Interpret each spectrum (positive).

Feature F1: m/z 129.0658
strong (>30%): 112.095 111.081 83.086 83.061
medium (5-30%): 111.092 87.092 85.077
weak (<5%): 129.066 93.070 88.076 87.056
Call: Tentative composition C5H9N2O2+. Much of the strong signal is not assigned to this ion. Retention 518 s.

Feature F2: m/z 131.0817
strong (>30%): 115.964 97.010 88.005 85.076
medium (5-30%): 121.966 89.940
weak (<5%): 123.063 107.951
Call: Tentative composition C5H11N2O2+. Much of the strong signal is not assigned to this ion. Retention 514 s.

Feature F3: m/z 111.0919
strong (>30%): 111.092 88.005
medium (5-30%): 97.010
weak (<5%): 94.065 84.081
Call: Tentative composition C6H11N2+. A better scan would help confirm this. Retention 515 s.

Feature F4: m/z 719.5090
strong (>30%): 359.258 [C23H35O3+] 237.185 [C15H25O2+] 235.169 [C15H23O2+] 225.148 [C13H21O3+] 217.159 [C15H21O+] 207.138 [C13H19O2+] 189.127 [C13H17O+] 183.138 [C11H19O2+] 179.143 [C12H19O+] 167.107 [C10H15O2+] 165.127 [C11H17O+] 163.112 [C11H15O+] 161.132 [C12H17+] 149.096 [C10H13O+] 147.117 [C11H15+] 137.132 [C10H17+] 137.096 [C9H13O+] 121.101 [C9H13+] 109.101 [C8H13+] 95.086 [C7H11+]
medium (5-30%): 189.164 [C14H21+] 107.086 [C8H11+]
Call: The ion is C42H71O9+. Retention 509 s.
Possible structures for C42H72O10 [M+H-H2O]+ (probability): CCC(C(=O)O)C1CCC(C)C(C(C)C(O)C(C)C(=O)C(CC)C2OC3(CCCC4(CCC(C)(C5CCC(O)(CC)C(C)O5)O4)O3)C(C)CC2C)O1 (0.30); CCC(C=O)C1CCC(C)C(C(C)C(O)C(C)C(=O)C(CC)C2OC3(CCC(O)C4(CCC(C)(C5CCC(O)(CC)C(C)O5)O4)O3)C(C)CC2C)O1 (0.09); something else (0.61)

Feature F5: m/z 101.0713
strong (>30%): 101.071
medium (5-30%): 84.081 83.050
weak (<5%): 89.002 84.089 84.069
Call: Tentative composition C4H9N2O+. Possibly formed in the source. Retention 514 s.

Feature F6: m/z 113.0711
strong (>30%): 113.071 [C5H9N2O+ (precursor)] 96.081 83.061 [C4H7N2+ (CH2O lost)]
medium (5-30%): 95.086 95.061 [C5H7N2+ (H2O lost)] 95.049 90.001
weak (<5%): 96.045 85.077 85.065
Call: Ion C5H9N2O+, likely [M+H]+ of C5H8N2O; structure open. Retention 518 s.
Possible structures for C5H8N2O [M+H]+ (probability): (1-methylpyrazol-4-yl)methanol, Cn1cc(CO)cn1 (0.07); 2H-pyrimidin-1-ylmethanol, OCN1C=CC=NC1 (0.05); (2-methylpyrazol-3-yl)methanol, Cn1nccc1CO (0.04); (4-methylpyrazol-1-yl)methanol, Cc1cnn(CO)c1 (0.04); something else (0.80)

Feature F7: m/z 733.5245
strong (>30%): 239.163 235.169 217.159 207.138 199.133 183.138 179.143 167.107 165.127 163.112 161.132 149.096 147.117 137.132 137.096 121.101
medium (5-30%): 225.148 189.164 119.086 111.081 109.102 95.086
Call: Ranked ion formulas (unconfirmed): C43H73O9+ 0.81. Top candidate: [M+H]+ of C43H72O9. If C43H73O9+: assigned ions: 235.169 C15H23O2+, 225.148 C13H21O3+, 217.159 C15H21O+, 207.138 C13H19O2+, 199.133 C11H19O3+, 189.164 C14H21+, 183.138 C11H19O2+, 179.143 C12H19O+, 167.107 C10H15O2+, 165.127 C11H17O+, 163.112 C11H15O+, 161.132 C12H17+, 149.096 C10H13O+, 147.117 C11H15+, 137.132 C10H17+, 137.096 C9H13O+, 121.101 C9H13+, 119.086 C9H11+, 111.081 C7H11O+, 109.102 C8H13+, 95.086 C7H11+. Retention 511 s.

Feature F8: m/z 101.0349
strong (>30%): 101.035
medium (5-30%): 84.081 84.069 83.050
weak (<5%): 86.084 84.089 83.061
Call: Tentative composition C3H5N2O2+. The call may need more than this one scan. Retention 522 s.

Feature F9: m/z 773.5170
strong (>30%): 773.516 [C43H74NaO10+ (precursor)] 517.350 [C29H50NaO6+]
medium (5-30%): 755.504 533.345 [C29H50NaO7+] 417.261 [C23H38NaO5+] 279.156 [C14H24NaO4+]
weak (<5%): 499.338 379.247 [C20H36NaO5+]
Call: Ion C43H74NaO10+, likely [M+Na]+ of C43H74O10; structure open. This ion alone may not settle the call. Retention 516 s.

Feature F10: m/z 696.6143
strong (>30%): 411.346 [C25H47O4+] 109.101 [C8H13+] 99.081 [C6H11O+] 95.086 [C7H11+] 83.086 [C6H11+] 81.070 [C6H9+]
medium (5-30%): 577.520 [C37H69O4+] 563.500 549.484 447.345 437.361 425.361 423.347 [C26H47O4+] 409.331 [C25H45O4+] 397.332 [C24H45O4+] 135.117 [C10H15+] 123.117 [C9H15+] 121.102 [C9H13+] 119.085 [C9H11+] 111.117 [C8H15+] 97.102 [C7H13+] 85.065 [C5H9O+]
Call: Tentative composition C42H82NO6+. Retention 516 s.

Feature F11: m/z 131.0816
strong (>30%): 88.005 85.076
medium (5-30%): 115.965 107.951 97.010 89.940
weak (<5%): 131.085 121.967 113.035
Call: Tentative composition C5H11N2O2+. Much of the strong signal is not assigned to this ion. Retention 522 s.

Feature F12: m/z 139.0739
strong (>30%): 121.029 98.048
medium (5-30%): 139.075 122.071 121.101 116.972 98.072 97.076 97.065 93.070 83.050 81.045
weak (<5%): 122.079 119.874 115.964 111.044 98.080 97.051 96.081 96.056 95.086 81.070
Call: Fragments with one fitting formula: 122.071 C6H8N3+, 97.076 C5H9N2+, 93.070 C7H9+, 83.050 C5H7O+, 81.045 C4H5N2+. Retention 522 s.

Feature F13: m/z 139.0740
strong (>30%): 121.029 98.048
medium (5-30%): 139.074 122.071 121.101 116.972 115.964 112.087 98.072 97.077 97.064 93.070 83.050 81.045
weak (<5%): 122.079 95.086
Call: Fragments with one fitting formula: 122.071 C6H8N3+, 97.077 C5H9N2+, 93.070 C7H9+, 83.050 C5H7O+, 81.045 C4H5N2+. Retention 515 s.

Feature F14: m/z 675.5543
strong (>30%): 675.554 [C40H76NaO6+ (precursor)] 551.503 411.347 397.331 383.316 [C23H43O4+] 95.086 [C7H11+]
medium (5-30%): 573.485 [C35H66NaO4+] 537.487 433.330 [C25H46NaO4+] 419.313 [C24H44NaO4+] 405.297 [C23H42NaO4+] 216.058 209.796 123.117 [C9H15+] 109.102 [C8H13+] 99.081 [C6H11O+] 97.102 [C7H13+] 85.065 [C5H9O+] 81.070 [C6H9+]
weak (<5%): 82.970
Call: Tentative composition C40H76NaO6+. Retention 520 s.

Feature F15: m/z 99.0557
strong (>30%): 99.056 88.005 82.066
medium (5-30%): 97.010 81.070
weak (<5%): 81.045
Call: The ion is C4H7N2O+. Possibly formed in the source. Much of the strong signal is not assigned to this ion. Retention 511 s.

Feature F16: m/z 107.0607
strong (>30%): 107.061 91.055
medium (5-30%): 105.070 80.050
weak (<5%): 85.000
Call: Tentative composition C6H7N2+. Possibly formed in the source. Retention 522 s.

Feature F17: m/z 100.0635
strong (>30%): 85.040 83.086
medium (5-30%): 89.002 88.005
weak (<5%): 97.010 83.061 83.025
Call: Fragments with one fitting formula: 85.040 C3H5N2O+. Retention 513 s.

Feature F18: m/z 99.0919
strong (>30%): 99.092 [C5H11N2+ (precursor)] 82.066 [C5H8N+ (NH3 lost)]
medium (5-30%): 88.005 81.070
weak (<5%): 97.010 81.045
Call: Tentative composition C5H11N2+. Retention 522 s.

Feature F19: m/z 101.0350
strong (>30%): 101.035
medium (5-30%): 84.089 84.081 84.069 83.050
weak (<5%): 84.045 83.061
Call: Tentative composition C3H5N2O2+. The call may need more than this one scan. Retention 516 s.

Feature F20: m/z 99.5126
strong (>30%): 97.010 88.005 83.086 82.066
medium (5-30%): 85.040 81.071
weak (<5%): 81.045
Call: Unassigned. Retention 511 s.

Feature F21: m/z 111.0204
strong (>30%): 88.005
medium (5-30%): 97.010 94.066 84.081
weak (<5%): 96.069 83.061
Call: Not annotated. Retention 518 s.

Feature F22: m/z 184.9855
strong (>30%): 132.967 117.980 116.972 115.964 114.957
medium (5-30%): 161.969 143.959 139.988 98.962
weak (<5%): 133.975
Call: Reads as inorganic or metal-containing ion. Retention 519 s.

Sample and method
Sample origin: Streptomyces albus
Acquired on: Q Exactive
Preparation in this study: Grown on ISP2 agar for 6 days; extracted with butanol or methanol; analysed on a Q Exactive.
Time: 6 days
Medium: ISP2 agar
Strain: ATCC 21838
Study: Streptomyces albus ATCC 21838
